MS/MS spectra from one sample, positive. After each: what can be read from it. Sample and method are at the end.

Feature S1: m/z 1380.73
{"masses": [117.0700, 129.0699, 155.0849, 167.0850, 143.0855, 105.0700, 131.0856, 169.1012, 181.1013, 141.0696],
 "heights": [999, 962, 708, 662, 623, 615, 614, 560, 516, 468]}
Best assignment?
By mass alone: 169.1012 C13H13+, 155.0849 C12H11+, 143.0855 C11H11+, 141.0696 C11H9+, 131.0856 C10H11+, 129.0699 C10H9+, 117.0700 C9H9+, 105.0700 C8H9+. No formula scored well. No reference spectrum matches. RT 7.6 min.

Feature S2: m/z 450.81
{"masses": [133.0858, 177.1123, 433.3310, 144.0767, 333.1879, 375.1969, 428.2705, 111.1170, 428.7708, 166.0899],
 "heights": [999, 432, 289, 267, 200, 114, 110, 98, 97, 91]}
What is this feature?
By mass alone: 144.0767 C5H10N3O2+, 133.0858 C6H13O3+, 111.1170 C8H15+. No formula scored well. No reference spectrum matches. RT 5.9 min.

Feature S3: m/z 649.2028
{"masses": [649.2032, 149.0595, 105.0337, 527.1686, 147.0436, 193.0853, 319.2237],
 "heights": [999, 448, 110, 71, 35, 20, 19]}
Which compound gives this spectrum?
No formula scored well. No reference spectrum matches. RT 6.3 min.

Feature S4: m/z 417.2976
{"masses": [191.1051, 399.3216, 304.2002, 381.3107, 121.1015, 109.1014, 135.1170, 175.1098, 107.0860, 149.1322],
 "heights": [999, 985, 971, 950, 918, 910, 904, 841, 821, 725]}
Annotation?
By mass alone: 149.1322 C11H17+, 135.1170 C10H15+, 109.1014 C8H13+, 107.0860 C8H11+. No formula scored well. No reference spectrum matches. RT 6.5 min.

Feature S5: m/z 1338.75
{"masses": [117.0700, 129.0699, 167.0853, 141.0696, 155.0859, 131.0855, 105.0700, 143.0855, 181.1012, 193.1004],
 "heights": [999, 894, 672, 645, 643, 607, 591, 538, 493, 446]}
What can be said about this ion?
By mass alone: 155.0859 C12H11+, 143.0855 C11H11+, 141.0696 C11H9+, 131.0855 C10H11+, 129.0699 C10H9+, 117.0700 C9H9+, 105.0700 C8H9+. No formula scored well. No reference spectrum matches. RT 7.6 min.

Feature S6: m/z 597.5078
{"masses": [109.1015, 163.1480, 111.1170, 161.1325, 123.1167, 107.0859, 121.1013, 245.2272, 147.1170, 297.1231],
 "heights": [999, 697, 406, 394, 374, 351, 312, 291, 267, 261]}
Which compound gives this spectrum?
By mass alone: 163.1480 C12H19+, 161.1325 C12H17+, 147.1170 C11H15+, 123.1167 C9H15+, 111.1170 C8H15+, 109.1015 C8H13+, 107.0859 C8H11+. No formula scored well. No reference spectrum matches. RT 7.2 min.

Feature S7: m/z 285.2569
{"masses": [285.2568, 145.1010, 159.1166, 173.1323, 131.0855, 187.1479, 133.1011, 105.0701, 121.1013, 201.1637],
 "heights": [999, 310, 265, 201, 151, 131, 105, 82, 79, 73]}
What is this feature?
By mass alone: 173.1323 C13H17+, 159.1166 C12H15+, 145.1010 C11H13+, 133.1011 C10H13+, 131.0855 C10H11+, 105.0701 C8H9+. No formula scored well. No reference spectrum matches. RT 6.7 min.

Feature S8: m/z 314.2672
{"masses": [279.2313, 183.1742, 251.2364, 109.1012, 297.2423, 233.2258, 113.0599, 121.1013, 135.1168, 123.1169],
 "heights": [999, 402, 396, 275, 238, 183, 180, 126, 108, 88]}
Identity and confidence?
By mass alone: 123.1169 C9H15+, 113.0599 C6H9O2+, 109.1012 C8H13+. No formula scored well. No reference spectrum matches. RT 6.2 min.

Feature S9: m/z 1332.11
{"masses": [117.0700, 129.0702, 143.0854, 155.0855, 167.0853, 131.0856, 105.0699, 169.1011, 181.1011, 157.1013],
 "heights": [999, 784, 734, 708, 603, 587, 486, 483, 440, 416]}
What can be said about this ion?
By mass alone: 169.1011 C13H13+, 157.1013 C12H13+, 155.0855 C12H11+, 143.0854 C11H11+, 131.0856 C10H11+, 129.0702 C10H9+, 117.0700 C9H9+, 105.0699 C8H9+. No formula scored well. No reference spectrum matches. RT 7.7 min.

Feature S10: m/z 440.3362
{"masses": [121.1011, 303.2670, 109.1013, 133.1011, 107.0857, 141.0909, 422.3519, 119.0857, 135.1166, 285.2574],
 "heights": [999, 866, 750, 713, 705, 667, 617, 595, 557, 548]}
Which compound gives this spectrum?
By mass alone: 141.0909 C8H13O2+, 135.1166 C10H15+, 133.1011 C10H13+, 119.0857 C9H11+, 109.1013 C8H13+, 107.0857 C8H11+. No formula scored well. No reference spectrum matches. RT 7.2 min.

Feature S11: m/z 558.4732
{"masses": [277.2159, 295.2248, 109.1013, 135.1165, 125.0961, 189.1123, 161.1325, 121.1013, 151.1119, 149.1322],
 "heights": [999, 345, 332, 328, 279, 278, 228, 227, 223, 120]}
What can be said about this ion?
By mass alone: 161.1325 C12H17+, 151.1119 C10H15O+, 149.1322 C11H17+, 135.1165 C10H15+, 125.0961 C8H13O+, 109.1013 C8H13+. No formula scored well. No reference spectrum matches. RT 7.3 min.

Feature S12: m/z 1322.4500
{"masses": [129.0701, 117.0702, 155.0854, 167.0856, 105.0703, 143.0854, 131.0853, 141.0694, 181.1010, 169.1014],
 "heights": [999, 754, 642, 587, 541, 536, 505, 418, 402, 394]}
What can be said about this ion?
By mass alone: 169.1014 C13H13+, 155.0854 C12H11+, 143.0854 C11H11+, 141.0694 C11H9+, 131.0853 C10H11+, 129.0701 C10H9+, 117.0702 C9H9+, 105.0703 C8H9+. No formula scored well. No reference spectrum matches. RT 7.7 min.

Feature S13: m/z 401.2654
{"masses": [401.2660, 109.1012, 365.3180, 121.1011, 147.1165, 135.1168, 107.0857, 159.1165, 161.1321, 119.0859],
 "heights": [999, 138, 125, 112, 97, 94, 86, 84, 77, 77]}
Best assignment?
By mass alone: 161.1321 C12H17+, 159.1165 C12H15+, 147.1165 C11H15+, 135.1168 C10H15+, 119.0859 C9H11+, 109.1012 C8H13+, 107.0857 C8H11+. No formula scored well. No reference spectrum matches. RT 6.5 min.

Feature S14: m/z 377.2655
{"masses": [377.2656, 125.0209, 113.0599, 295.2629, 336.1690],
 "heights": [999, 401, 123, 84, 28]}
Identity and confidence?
By mass alone: 113.0599 C6H9O2+. No formula scored well. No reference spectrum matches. RT 6.8 min.

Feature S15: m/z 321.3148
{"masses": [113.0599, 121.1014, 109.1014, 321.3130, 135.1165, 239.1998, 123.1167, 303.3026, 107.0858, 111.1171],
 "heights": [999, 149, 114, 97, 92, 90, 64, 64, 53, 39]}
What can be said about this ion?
By mass alone: 135.1165 C10H15+, 123.1167 C9H15+, 113.0599 C6H9O2+, 109.1014 C8H13+, 107.0858 C8H11+. No formula scored well. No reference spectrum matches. RT 6.9 min.

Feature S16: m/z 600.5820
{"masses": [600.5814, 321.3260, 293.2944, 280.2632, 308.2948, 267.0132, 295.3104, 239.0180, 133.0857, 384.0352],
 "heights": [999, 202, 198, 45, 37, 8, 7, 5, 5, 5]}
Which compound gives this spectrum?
No formula scored well. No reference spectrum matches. RT 7.4 min.

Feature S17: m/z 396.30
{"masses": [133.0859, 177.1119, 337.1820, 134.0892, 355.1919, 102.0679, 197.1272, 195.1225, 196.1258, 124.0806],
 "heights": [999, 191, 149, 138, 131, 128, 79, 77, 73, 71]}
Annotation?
By mass alone: 133.0859 C6H13O3+. No formula scored well. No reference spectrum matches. RT 5.9 min.

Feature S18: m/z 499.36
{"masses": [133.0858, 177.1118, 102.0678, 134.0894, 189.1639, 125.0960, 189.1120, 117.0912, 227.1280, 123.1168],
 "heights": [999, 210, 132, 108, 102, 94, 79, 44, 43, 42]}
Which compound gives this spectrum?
By mass alone: 133.0858 C6H13O3+, 125.0960 C8H13O+. No formula scored well. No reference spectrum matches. RT 5.6 min.

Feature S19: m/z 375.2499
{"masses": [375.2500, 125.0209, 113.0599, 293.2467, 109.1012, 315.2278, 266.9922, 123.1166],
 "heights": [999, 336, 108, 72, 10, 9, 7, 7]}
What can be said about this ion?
By mass alone: 113.0599 C6H9O2+. No formula scored well. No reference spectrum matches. RT 6.4 min.

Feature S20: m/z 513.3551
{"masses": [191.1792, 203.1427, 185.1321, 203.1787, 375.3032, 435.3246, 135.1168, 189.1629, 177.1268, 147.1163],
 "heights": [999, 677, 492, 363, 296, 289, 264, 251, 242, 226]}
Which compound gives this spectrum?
By mass alone: 147.1163 C11H15+, 135.1168 C10H15+. No formula scored well. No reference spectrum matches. RT 6.9 min.

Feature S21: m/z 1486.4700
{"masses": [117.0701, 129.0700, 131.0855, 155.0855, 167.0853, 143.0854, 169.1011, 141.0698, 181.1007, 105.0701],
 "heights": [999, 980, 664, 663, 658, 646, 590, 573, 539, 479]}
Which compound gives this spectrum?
By mass alone: 169.1011 C13H13+, 155.0855 C12H11+, 143.0854 C11H11+, 141.0698 C11H9+, 131.0855 C10H11+, 129.0700 C10H9+, 117.0701 C9H9+, 105.0701 C8H9+. No formula scored well. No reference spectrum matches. RT 7.7 min.

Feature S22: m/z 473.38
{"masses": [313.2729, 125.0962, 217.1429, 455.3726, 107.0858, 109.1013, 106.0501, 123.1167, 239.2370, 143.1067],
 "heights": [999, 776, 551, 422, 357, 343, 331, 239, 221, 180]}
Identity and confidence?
By mass alone: 143.1067 C8H15O2+, 125.0962 C8H13O+, 123.1167 C9H15+, 109.1013 C8H13+, 107.0858 C8H11+, 106.0501 C3H8NO3+. No formula scored well. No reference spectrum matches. RT 7.2 min.

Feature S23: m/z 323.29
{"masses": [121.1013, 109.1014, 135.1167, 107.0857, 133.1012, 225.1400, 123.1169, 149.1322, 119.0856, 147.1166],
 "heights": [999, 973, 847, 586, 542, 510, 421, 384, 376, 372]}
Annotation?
By mass alone: 123.1169 C9H15+, 119.0856 C9H11+, 109.1014 C8H13+, 107.0857 C8H11+. No formula scored well. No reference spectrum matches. RT 6.0 min.

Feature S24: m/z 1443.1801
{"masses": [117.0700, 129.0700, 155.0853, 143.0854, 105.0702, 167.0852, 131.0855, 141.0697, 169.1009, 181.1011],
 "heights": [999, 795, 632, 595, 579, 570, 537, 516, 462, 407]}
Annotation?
By mass alone: 169.1009 C13H13+, 155.0853 C12H11+, 143.0854 C11H11+, 141.0697 C11H9+, 131.0855 C10H11+, 129.0700 C10H9+, 117.0700 C9H9+, 105.0702 C8H9+. No formula scored well. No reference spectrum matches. RT 7.6 min.

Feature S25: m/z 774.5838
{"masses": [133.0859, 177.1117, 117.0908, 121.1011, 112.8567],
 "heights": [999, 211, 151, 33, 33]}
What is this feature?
By mass alone: 133.0859 C6H13O3+, 117.0908 C6H13O2+. No formula scored well. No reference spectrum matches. RT 6.4 min.

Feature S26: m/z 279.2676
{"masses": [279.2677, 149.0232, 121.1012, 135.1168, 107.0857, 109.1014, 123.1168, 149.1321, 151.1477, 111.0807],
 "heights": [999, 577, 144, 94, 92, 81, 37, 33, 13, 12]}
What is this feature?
By mass alone: 149.1321 C11H17+, 135.1168 C10H15+, 123.1168 C9H15+, 109.1014 C8H13+, 107.0857 C8H11+. No formula scored well. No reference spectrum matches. RT 7.0 min.

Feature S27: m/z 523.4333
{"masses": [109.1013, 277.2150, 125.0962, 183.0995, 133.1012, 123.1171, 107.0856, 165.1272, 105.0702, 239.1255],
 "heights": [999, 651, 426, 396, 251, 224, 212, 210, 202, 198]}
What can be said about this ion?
By mass alone: 165.1272 C11H17O+, 133.1012 C10H13+, 125.0962 C8H13O+, 123.1171 C9H15+, 109.1013 C8H13+, 107.0856 C8H11+, 105.0702 C8H9+. No formula scored well. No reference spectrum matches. RT 7.6 min.

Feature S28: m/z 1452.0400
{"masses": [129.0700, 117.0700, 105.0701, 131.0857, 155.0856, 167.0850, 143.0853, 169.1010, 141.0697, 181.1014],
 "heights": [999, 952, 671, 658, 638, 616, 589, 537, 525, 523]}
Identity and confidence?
By mass alone: 169.1010 C13H13+, 155.0856 C12H11+, 143.0853 C11H11+, 141.0697 C11H9+, 131.0857 C10H11+, 129.0700 C10H9+, 117.0700 C9H9+, 105.0701 C8H9+. No formula scored well. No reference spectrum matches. RT 7.7 min.

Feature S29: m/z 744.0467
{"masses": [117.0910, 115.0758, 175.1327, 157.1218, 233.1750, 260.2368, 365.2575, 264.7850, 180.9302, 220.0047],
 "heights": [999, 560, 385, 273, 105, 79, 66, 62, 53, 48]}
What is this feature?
By mass alone: 117.0910 C6H13O2+, 115.0758 C6H11O2+. No formula scored well. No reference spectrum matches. RT 7.6 min.

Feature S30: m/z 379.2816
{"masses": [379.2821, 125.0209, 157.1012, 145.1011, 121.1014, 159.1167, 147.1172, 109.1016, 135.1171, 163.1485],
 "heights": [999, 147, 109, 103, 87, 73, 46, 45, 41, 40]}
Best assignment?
By mass alone: 163.1485 C12H19+, 159.1167 C12H15+, 157.1012 C12H13+, 147.1172 C11H15+, 145.1011 C11H13+, 135.1171 C10H15+, 109.1016 C8H13+. No formula scored well. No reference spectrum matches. RT 7.0 min.

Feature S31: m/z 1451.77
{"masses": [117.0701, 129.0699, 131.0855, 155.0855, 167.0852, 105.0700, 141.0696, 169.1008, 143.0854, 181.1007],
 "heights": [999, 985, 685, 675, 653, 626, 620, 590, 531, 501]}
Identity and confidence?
By mass alone: 169.1008 C13H13+, 155.0855 C12H11+, 143.0854 C11H11+, 141.0696 C11H9+, 131.0855 C10H11+, 129.0699 C10H9+, 117.0701 C9H9+, 105.0700 C8H9+. No formula scored well. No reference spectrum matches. RT 7.7 min.

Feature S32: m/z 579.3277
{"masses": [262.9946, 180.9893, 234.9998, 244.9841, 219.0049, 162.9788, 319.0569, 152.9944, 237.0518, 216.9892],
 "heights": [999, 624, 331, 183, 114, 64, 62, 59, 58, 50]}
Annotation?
No formula scored well. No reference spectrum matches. RT 6.7 min.

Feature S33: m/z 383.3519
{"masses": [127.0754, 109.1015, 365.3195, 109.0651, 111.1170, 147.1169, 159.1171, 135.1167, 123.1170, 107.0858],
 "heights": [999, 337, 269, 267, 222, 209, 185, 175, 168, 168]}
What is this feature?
By mass alone: 159.1171 C12H15+, 147.1169 C11H15+, 135.1167 C10H15+, 127.0754 C7H11O2+, 123.1170 C9H15+, 111.1170 C8H15+, 109.1015 C8H13+, 109.0651 C7H9O+, 107.0858 C8H11+. No formula scored well. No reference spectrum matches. RT 7.5 min.

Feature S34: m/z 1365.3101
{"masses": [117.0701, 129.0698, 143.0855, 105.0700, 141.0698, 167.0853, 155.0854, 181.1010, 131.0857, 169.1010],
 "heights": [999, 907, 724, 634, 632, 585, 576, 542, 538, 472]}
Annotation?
By mass alone: 169.1010 C13H13+, 155.0854 C12H11+, 143.0855 C11H11+, 141.0698 C11H9+, 131.0857 C10H11+, 129.0698 C10H9+, 117.0701 C9H9+, 105.0700 C8H9+. No formula scored well. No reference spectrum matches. RT 7.6 min.

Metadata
The study covers: Homo sapiens, Felis catus
Mass spectrometer: qExactive
Preparation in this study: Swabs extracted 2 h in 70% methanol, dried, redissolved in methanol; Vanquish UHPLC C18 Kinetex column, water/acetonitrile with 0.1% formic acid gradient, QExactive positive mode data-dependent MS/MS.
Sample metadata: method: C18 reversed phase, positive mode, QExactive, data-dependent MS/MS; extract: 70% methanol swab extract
Data set: Fermentation Festival Samples GNPS
Keywords: Fermentation
Repository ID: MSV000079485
